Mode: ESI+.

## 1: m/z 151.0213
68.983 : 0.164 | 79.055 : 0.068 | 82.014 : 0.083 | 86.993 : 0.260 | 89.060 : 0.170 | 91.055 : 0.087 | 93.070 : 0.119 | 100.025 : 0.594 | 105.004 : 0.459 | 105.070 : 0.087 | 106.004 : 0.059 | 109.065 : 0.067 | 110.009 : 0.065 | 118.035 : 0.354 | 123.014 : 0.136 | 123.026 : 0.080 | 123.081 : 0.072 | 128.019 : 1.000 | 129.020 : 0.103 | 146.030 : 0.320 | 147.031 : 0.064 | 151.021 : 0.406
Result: Probably not a sample metabolite as such: magnesium adduct ion, MgC4H8O3Na+. Observed at 3.3 min.

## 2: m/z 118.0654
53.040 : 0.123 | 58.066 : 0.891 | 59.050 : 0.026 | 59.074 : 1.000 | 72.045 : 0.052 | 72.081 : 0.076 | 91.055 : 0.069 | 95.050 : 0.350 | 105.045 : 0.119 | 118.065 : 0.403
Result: Composition C8H8N+; not identified further. Observed at 3.3 min.

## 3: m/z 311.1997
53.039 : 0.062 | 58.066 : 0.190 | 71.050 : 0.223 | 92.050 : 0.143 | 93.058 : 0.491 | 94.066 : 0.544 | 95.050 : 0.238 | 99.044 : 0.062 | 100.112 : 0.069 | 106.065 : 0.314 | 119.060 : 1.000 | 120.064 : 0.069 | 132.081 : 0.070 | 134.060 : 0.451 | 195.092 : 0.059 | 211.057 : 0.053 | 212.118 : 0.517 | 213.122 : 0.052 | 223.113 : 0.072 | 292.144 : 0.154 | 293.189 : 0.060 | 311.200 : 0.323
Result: Composition C21H27O2+; not identified further. A better scan would help confirm this. Observed at 3.2 min.

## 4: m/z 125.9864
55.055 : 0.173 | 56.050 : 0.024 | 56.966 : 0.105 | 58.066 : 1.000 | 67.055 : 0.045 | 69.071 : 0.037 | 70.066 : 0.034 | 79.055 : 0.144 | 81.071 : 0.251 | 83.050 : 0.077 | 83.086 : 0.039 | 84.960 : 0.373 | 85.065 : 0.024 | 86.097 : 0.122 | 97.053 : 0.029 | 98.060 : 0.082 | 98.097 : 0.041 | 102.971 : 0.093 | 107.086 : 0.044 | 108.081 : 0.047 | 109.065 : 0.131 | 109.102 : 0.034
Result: Not annotated. Observed at 3.3 min.

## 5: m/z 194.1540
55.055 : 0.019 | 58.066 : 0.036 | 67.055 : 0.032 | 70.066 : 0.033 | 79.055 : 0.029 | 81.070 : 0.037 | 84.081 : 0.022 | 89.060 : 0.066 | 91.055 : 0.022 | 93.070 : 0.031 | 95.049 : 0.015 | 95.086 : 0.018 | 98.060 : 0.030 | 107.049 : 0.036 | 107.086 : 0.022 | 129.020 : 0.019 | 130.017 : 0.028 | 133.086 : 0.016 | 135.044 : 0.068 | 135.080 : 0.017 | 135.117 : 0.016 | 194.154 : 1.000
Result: Ion formula probably C12H20NO+. The call may need more than this one scan. Observed at 3.3 min.
Peak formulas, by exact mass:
  55.055 C4H7+
  58.066 C3H8N+
  67.055 C5H7+
  70.066 C4H8N+
  79.055 C6H7+
  81.070 C6H9+
  84.081 C5H10N+
  91.055 C7H7+
  93.070 C7H9+
  95.049 C6H7O+
  95.086 C7H11+
  98.060 C5H8NO+
  107.049 C7H7O+
  107.086 C8H11+
  135.080 C9H11O+
  135.117 C10H15+
  194.154 C12H20NO+ (precursor)
Chance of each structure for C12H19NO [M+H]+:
  1-azatricyclo[7.3.1.05,13]tridecan-2-one, O=C1CCC2CCCC3CCCN1C32: 0.12
  not listed: 0.88

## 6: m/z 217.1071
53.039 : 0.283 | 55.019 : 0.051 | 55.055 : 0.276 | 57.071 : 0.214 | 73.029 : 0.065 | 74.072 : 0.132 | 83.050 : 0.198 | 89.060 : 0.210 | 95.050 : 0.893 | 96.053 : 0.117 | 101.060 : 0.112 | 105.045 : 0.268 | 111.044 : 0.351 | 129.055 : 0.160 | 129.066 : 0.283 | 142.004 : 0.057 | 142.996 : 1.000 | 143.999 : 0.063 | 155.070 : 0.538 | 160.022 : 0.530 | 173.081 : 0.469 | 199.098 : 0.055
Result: Losses from the precursor: C6H10O5 to 55.055. Fragments with one fitting formula: 155.070 C8H11O3+, 129.055 C6H9O3+, 111.044 C6H7O2+, 105.045 C6H5N2+, 101.060 C5H9O2+, 95.050 C6H7O+, 89.060 C4H9O2+, 83.050 C5H7O+, 74.072 C2H8N3+. Often a marker: 89.060 (polyethylene glycol unit); isomers are possible. Observed at 3.3 min.

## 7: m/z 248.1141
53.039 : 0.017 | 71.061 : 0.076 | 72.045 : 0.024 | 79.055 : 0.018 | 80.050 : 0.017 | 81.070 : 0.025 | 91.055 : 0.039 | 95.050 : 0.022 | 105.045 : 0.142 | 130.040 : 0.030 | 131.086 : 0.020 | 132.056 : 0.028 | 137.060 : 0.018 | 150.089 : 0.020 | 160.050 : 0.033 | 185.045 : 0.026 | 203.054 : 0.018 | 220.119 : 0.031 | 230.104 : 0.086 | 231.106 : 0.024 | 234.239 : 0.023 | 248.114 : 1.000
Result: Ion formula probably C11H14N5O2+. Observed at 3.3 min.
Peak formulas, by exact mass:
  53.039 C4H5+
  71.061 C3H7N2+
  72.045 C3H6NO+
  79.055 C6H7+
  80.050 C5H6N+
  81.070 C6H9+
  91.055 C7H7+
  95.050 C6H7O+
  105.045 C6H5N2+
  130.040 C7H4N3+
  132.056 C7H6N3+
  137.060 C8H9O2+
  160.050 C8H6N3O+
  220.119 C10H14N5O+
  230.104 C11H12N5O+
  248.114 C11H14N5O2+ (precursor)

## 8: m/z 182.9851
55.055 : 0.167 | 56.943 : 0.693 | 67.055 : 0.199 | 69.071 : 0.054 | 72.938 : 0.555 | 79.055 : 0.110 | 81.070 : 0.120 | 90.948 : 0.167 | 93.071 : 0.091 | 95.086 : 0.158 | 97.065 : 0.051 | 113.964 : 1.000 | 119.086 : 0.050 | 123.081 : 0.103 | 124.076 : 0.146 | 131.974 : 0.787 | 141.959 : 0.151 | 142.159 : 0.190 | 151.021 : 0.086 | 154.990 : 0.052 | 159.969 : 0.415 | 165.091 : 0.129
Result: Unassigned. Observed at 3.3 min.

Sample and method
Study organism: Water
Material: river water passive sampler extract
Method: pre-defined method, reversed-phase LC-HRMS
Keywords: Network
Repository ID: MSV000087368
